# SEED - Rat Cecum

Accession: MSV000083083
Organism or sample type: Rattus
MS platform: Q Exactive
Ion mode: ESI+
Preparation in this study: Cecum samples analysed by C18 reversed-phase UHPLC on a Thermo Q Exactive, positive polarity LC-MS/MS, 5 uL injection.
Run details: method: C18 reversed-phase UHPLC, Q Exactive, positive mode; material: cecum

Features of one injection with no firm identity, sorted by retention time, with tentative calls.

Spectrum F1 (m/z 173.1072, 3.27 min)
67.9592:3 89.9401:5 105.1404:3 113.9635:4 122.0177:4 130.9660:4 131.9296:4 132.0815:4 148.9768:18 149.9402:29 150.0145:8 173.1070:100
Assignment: Reads as inorganic or metal-containing ion. A better scan would help confirm this. Estimated probability 0.78.

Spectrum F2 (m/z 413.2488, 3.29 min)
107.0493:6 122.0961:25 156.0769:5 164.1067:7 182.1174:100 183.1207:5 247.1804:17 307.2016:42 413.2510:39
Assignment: Ranked ion formulas (unconfirmed): C17H37N2O9+ (60% of fragment height). Fragments with one fitting formula: 164.1067 C10H14NO+, 156.0769 C6H10N3O2+, 122.0961 C8H12N+, 107.0493 C7H7O+.

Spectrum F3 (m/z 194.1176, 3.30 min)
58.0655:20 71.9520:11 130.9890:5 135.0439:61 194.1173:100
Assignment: Likely formula C11H16NO2 ([M]+, ion C11H16NO2+). Estimated probability 0.80.
Peak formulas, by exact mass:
- 194.1173 = precursor
- 135.0439 = C8H7O2+ (loss of C3H9N)
- 58.0655 = C3H8N+
Candidates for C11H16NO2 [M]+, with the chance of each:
- (4-carboxyphenyl)methyl-trimethylazanium, C[N+](C)(C)Cc1ccc(C(=O)O)cc1: 48%
- (3-carboxyphenyl)methyl-trimethylazanium, C[N+](C)(C)Cc1cccc(C(=O)O)c1: 3%
- other: 49%

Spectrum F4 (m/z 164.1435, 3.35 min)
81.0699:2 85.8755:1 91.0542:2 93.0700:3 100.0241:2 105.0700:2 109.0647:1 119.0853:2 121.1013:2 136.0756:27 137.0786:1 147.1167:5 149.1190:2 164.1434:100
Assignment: Composition C11H18N+; not identified further.

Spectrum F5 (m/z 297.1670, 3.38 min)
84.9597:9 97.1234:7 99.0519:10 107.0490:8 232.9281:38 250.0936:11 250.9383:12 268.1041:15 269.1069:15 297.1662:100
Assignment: Reads as inorganic or metal-containing ion. A better scan would help confirm this. Estimated probability 0.78.

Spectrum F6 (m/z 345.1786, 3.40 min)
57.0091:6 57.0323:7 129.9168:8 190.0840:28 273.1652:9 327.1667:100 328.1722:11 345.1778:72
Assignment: Best ion formula, uncertain: C17H26N2NaO4+. Another ion of the same compound would help confirm this. Estimated probability 0.57.
Peak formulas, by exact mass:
- 345.1778 = precursor
- 327.1667 = C17H24N2NaO3+ (loss of H2O)
- 190.0840 = C9H13NNaO2+

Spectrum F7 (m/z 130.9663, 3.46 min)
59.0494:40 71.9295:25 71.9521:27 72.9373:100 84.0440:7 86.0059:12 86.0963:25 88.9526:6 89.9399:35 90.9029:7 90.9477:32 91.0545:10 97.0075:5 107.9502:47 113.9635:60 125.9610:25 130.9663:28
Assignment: Reads as inorganic or metal-containing ion. Estimated probability 0.80.

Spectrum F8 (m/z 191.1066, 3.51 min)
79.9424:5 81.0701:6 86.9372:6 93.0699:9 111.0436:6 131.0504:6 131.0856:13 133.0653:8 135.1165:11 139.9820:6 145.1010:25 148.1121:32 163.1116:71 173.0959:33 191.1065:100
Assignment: [M+H]+ of C12H14O2; best candidate, uncertain: Ligustilide, CCCC=C1OC(=O)C2=C1CCC=C2. Estimated probability 0.60.
Peak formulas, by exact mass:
- 191.1065 = precursor
- 173.0959 = C12H13O+ (loss of H2O)
- 163.1116 = C11H15O+ (loss of CO)
- 145.1010 = C11H13+ (loss of CH2O2)
- 135.1165 = C10H15+ (loss of C2O2)
- 133.0653 = C9H9O+ (loss of C3H6O)
- 131.0856 = C10H11+ (loss of C2H4O2)
- 111.0436 = C6H7O2+ (loss of C6H8)
- 93.0699 = C7H9+ (loss of C5H6O2)
- 81.0701 = C6H9+
Candidates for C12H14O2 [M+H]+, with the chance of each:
- Ligustilide, CCCC=C1OC(=O)C2=C1CCC=C2: 60%
- other: 40%

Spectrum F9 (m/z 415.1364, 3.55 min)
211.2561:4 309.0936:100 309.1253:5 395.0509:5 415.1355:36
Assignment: Best ion formula, uncertain: C20H24NaO8+. Estimated probability 0.82.
Peak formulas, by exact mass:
- 415.1355 = precursor
- 309.0936 = C13H18NaO7+

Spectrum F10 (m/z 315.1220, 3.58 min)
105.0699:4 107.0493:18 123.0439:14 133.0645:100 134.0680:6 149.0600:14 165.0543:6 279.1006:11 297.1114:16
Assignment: [M+H]+ of C18H18O5; a weak lead is 6-Hydroxyenterolactone, O=C1OCC(Cc2cccc(O)c2)C1Cc1cc(O)ccc1O or something close to it. Likely class: Furanoid lignans. Estimated probability 0.52.
Peak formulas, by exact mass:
- 297.1114 = C18H17O4+ (loss of H2O)
- 279.1006 = C18H15O3+ (loss of 2 H2O)
- 165.0543 = C9H9O3+
- 149.0600 = C9H9O2+
- 133.0645 = C9H9O+
- 123.0439 = C7H7O2+
- 107.0493 = C7H7O+
- 105.0699 = C8H9+
Candidates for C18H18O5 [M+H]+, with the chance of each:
- 5-Hydroxyenterolactone, O=C1OCC(Cc2cccc(O)c2)C1Cc1cc(O)cc(O)c1: 26%
- 4'-Hydroxyenterolactone, O=C1OCC(Cc2ccc(O)c(O)c2)C1Cc1cccc(O)c1: 10%
- 4-Hydroxyenterolactone, O=C1OCC(Cc2cccc(O)c2)C1Cc1ccc(O)c(O)c1: 8%
- 6'-Hydroxyenterolactone, O=C1OCC(Cc2cc(O)ccc2O)C1Cc1cccc(O)c1: 4%
- 6-Hydroxyenterolactone, O=C1OCC(Cc2cccc(O)c2)C1Cc1cc(O)ccc1O: 4%
- other: 48%

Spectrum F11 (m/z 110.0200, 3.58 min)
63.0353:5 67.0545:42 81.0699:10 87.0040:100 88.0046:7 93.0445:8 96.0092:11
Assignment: Likely magnesium adduct ion: MgC2H4N3O+. A better scan would help confirm this. Estimated probability 0.90.

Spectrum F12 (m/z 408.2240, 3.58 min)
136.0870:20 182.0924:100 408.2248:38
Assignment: Ranked ion formulas (unconfirmed): C19H30N5O5+ (66% of fragment height). Fragments with one fitting formula: 136.0870 C7H10N3+.

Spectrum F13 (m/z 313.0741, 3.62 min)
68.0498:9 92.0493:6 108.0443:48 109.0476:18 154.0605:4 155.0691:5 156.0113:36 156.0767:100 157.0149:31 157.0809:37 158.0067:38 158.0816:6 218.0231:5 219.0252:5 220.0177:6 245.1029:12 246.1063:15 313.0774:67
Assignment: Fragments with one fitting formula: 156.0767 C6H10N3O2+, 108.0443 C6H6NO+, 92.0493 C6H6N+, 68.0498 C4H6N+.

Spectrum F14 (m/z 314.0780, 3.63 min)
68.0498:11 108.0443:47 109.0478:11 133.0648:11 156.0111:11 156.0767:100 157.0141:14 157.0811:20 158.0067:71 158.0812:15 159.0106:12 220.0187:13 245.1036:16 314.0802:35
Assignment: Fragments with one fitting formula: 158.0812 C7H12NO3+, 156.0767 C6H10N3O2+, 108.0443 C6H6NO+, 68.0498 C4H6N+.

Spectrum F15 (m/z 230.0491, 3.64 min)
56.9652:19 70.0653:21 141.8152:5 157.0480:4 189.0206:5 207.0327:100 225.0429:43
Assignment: Reads as siloxane background ion. Estimated probability 0.95.
